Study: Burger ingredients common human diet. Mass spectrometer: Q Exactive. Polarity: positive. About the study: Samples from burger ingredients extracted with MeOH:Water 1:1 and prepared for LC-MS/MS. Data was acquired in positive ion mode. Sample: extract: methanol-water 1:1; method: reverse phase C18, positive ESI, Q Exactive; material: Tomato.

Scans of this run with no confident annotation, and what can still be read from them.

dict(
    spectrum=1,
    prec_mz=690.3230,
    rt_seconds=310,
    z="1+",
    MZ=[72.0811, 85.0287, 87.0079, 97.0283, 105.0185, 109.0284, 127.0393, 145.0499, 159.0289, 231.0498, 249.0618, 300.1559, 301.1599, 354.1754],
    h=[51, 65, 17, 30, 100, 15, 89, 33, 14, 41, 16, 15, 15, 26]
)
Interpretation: Small ions: 145.0499 C6H9O4+, 127.0393 C6H7O3+, 109.0284 C6H5O2+, 105.0185 C3H5O4+, 97.0283 C5H5O2+, 87.0079 C3H3O3+, 85.0287 C4H5O2+, 72.0811 C4H10N+. Formula: undetermined. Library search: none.

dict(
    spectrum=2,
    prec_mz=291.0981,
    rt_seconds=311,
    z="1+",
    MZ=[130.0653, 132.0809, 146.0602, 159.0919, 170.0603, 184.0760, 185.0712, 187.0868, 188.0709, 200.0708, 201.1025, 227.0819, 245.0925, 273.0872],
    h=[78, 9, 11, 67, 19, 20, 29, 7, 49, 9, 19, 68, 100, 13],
    annotation=["C9H8N+", "C9H10N+", "C9H8NO+", "C10H11N2+", "C11H8NO+", "C12H10NO+", "C11H9N2O+", "C11H11N2O+", "C11H10NO2+", "C12H10NO2+ loss of C2H5NO3", "C12H13N2O+ loss of C2H2O4", "C13H11N2O2+ loss of CH2O2 + H2O", "C13H13N2O3+ loss of CH2O2", "C14H13N2O4+ loss of H2O"]
)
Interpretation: Tentatively Malonyltryptophan, O=C(O)CC(=O)NC(Cc1c[nH]c2ccccc12)C(=O)O (C14H14N2O5, [M+H]+). Likely class: Carboxylic acids and derivatives. Estimated probability 0.68.
Structure candidates for C14H14N2O5 [M+H]+, most likely first: Malonyltryptophan, O=C(O)CC(=O)NC(Cc1c[nH]c2ccccc12)C(=O)O 68%; none of these 32%

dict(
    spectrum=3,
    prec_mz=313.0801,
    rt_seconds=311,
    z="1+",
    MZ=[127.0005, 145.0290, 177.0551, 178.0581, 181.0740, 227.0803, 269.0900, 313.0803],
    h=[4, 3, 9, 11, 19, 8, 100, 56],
    annotation=["", "", "C10H9O3+", "", "C10H10N2Na+", "C11H12N2NaO2+ loss of C3H2O3", "C13H14N2NaO3+ loss of CO2", "C14H14N2NaO5+ precursor"]
)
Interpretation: Tentatively Malonyltryptophan, O=C(O)CC(=O)NC(Cc1c[nH]c2ccccc12)C(=O)O (C14H14N2O5, [M+Na]+). Likely class: Carboxylic acids and derivatives. Estimated probability 0.56.
Structure candidates for C14H14N2O5 [M+Na]+, most likely first: Malonyltryptophan, O=C(O)CC(=O)NC(Cc1c[nH]c2ccccc12)C(=O)O 56%; none of these 44%
